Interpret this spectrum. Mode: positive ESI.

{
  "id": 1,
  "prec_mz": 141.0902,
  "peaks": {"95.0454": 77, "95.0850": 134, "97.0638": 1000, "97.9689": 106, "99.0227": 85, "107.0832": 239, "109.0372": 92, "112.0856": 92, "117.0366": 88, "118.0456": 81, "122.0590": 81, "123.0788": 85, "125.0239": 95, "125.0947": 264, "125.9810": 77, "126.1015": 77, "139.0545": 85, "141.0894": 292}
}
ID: Ion formula probably C8H13O2+. Estimated probability 0.88. RT = 93 s.
Peak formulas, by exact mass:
95.0850: C7H11+
97.0638: C6H9O+
123.0788: C8H11O+
141.0894: C8H13O2+ (precursor)

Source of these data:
Species: Homo sapiens
Instrument: maXis
Run details: material: skin swab
Title: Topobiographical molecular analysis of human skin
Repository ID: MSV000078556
